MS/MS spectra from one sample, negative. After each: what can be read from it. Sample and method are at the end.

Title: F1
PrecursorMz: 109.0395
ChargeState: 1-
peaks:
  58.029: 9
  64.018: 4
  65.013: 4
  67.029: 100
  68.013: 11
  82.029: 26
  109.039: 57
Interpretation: Neutral losses: HCN to 82.029, C2H2O to 67.029. By mass alone: 82.029 C4H4NO-. RT = 2 s Collision energy 35.

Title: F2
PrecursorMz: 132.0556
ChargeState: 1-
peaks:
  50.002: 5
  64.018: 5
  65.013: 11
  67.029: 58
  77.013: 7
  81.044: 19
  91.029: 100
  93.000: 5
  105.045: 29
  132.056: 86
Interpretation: Neutral losses: HCN to 105.045. By mass alone: 105.045 C6H5N2-, 91.029 C5H3N2-. RT = 3 s Collision energy 35.

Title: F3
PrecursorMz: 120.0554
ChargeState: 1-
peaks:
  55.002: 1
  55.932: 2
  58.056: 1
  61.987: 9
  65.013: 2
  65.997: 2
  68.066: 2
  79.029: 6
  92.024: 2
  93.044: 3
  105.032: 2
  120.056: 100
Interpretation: Neutral losses: HCN to 93.044, C2H4 to 92.024. By mass alone: 93.044 C5H5N2-, 92.024 C4H2N3-, 79.029 C4H3N2-. RT = 4 s Collision energy 35.

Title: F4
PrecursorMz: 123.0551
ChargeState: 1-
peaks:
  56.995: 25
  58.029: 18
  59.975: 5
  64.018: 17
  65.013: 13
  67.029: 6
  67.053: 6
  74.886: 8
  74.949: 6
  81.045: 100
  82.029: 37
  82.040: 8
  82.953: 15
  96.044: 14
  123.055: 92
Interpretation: Neutral losses: C2H2O to 81.045. By mass alone: 96.044 C5H6NO-, 82.029 C4H4NO-, 81.045 C4H5N2-. The spectrum may be mixed. RT = 6 s Collision energy 35.

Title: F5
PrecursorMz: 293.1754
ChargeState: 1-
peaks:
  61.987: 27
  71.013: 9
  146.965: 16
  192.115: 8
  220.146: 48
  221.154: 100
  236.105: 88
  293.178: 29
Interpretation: The ion is C17H25O4-. This scan alone may not settle the call. RT = 7 s Collision energy 35.

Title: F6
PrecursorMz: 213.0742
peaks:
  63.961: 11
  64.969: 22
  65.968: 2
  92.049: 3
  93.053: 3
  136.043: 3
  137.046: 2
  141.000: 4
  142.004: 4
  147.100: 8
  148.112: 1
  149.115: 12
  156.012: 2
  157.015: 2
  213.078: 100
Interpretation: By mass alone: 92.049 C6H6N-. The spectrum may be mixed. RT = 8 s Collision energy 35.

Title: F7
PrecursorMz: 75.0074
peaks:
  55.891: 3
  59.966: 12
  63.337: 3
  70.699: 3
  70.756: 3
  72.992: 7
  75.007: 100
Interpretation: Reads as inorganic or metal-containing ion. This scan alone may not settle the call. RT = 8 s Collision energy 35.

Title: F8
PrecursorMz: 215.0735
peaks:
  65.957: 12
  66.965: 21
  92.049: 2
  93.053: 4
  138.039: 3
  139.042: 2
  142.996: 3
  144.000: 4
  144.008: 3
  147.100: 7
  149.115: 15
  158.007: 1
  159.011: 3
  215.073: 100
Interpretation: Neutral losses: C4H8 to 159.011. RT = 9 s Collision energy 35.

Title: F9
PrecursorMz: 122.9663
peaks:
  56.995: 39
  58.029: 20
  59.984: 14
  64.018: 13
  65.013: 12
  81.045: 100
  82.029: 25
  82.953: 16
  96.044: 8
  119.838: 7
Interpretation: Not annotated. The spectrum may be mixed. RT = 10 s Collision energy 35.

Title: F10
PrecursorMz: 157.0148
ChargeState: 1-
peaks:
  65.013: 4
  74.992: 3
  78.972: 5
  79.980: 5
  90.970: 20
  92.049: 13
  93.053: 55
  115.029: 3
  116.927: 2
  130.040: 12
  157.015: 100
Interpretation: By mass alone: 92.049 C6H6N-. The spectrum may be mixed. RT = 11 s Collision energy 35.

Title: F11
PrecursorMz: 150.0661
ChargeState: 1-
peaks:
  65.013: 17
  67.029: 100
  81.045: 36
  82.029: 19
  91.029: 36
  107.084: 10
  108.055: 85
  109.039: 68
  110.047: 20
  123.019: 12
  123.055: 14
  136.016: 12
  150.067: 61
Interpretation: Neutral losses: HCN to 123.055, C2H2O to 108.055. By mass alone: 123.055 C6H7N2O-, 109.039 C5H5N2O-, 108.055 C5H6N3-, 91.029 C5H3N2-, 82.029 C4H4NO-, 81.045 C4H5N2-. RT = 12 s Collision energy 35.

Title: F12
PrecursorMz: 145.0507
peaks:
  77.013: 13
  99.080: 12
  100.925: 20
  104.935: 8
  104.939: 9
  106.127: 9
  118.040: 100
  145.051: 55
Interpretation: Neutral losses: HCN to 118.040. By mass alone: 118.040 C6H4N3-. RT = 13 s Collision energy 35.

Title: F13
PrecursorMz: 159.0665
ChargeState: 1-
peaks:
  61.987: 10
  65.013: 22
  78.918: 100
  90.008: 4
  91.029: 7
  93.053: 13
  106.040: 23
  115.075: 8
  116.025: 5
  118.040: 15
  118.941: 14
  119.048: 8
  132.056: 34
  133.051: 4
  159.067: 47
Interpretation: Neutral losses: HCN to 132.056. By mass alone: 132.056 C7H6N3-, 118.040 C6H4N3-, 115.075 C6H11O2-, 106.040 C5H4N3-, 91.029 C5H3N2-. The spectrum may be mixed. RT = 16 s Collision energy 35.

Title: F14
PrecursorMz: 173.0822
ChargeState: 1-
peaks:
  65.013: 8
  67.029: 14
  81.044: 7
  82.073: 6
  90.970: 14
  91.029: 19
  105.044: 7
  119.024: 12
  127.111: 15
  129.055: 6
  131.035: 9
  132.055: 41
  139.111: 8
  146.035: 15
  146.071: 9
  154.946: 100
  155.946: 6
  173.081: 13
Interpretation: By mass alone: 146.071 C8H8N3-, 132.055 C7H6N3-, 129.055 C6H9O3-, 105.044 C6H5N2-, 91.029 C5H3N2-. RT = 32 s Collision energy 35.

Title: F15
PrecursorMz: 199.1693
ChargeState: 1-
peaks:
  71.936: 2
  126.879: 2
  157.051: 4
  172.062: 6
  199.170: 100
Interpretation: Ion formula probably C12H23O2-. This scan alone may not settle the call. RT = 36 s Collision energy 35.

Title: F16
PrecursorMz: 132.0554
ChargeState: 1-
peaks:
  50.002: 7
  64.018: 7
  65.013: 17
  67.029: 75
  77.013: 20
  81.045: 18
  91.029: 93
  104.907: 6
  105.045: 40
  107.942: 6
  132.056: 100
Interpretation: Neutral losses: HCN to 105.045. By mass alone: 105.045 C6H5N2-, 91.029 C5H3N2-. RT = 38 s Collision energy 35.

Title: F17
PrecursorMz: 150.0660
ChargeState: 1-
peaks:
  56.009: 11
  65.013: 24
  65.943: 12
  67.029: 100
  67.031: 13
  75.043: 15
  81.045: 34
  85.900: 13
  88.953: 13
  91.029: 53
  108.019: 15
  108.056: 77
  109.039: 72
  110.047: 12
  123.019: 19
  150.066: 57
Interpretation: Neutral losses: C2H2O to 108.056. By mass alone: 109.039 C5H5N2O-, 108.056 C5H6N3-, 108.019 C4H2N3O-, 91.029 C5H3N2-, 81.045 C4H5N2-. RT = 40 s Collision energy 35.

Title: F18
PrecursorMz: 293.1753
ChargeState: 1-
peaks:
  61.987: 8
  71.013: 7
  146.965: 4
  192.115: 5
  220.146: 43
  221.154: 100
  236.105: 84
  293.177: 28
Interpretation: The ion is C17H25O4-. This scan alone may not settle the call. RT = 41 s Collision energy 35.

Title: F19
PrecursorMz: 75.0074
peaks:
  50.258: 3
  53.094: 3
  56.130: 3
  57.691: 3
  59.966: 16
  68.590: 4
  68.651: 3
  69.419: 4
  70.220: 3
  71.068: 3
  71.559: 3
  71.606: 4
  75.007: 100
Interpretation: Reads as inorganic or metal-containing ion. This scan alone may not settle the call. RT = 44 s Collision energy 35.

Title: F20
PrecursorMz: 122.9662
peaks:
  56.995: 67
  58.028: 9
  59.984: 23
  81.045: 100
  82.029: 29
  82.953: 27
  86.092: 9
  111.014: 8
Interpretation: Unknown. RT = 46 s Collision energy 35.

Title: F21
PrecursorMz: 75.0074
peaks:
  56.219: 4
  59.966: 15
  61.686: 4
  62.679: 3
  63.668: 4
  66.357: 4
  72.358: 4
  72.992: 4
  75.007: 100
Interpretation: Reads as inorganic or metal-containing ion. This scan alone may not settle the call. RT = 56 s Collision energy 35.

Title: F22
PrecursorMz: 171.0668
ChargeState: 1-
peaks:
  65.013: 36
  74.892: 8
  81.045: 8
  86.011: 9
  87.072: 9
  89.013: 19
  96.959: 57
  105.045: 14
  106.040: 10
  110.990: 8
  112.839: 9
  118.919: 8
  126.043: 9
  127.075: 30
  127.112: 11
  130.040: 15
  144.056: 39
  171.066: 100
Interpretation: Ion formula probably C9H7N4-. May be an in-source fragment. The spectrum may be mixed. RT = 56 s Collision energy 35.

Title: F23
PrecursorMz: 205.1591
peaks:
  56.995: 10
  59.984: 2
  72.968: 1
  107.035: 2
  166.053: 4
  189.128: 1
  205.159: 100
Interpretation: Ion formula probably C14H21O-. May be an in-source fragment. RT = 56 s Collision energy 35.

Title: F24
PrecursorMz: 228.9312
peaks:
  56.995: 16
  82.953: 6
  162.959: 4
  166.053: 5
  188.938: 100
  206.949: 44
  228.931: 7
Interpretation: Reads as inorganic or metal-containing ion. RT = 64 s Collision energy 35.

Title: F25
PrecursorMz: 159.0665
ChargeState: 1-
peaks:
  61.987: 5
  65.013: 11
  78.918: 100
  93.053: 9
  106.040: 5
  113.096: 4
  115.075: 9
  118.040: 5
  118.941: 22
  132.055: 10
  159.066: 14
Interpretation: By mass alone: 132.055 C7H6N3-, 118.040 C6H4N3-, 115.075 C6H11O2-, 106.040 C5H4N3-. The spectrum may be mixed. RT = 71 s Collision energy 35.

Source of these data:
Mass spectrometer: Q Exactive
Setting: Puget Sound seawater, 8 m depth, summer
Material: marine particulate matter on filter
Dose: 90 nM
Time: 48 hours
Treatment: 13C7,15N-labelled homarine
Method: HILIC negative mode DDA
Latitude and longitude as deposited: 48.15 N, 123.01 W
Project: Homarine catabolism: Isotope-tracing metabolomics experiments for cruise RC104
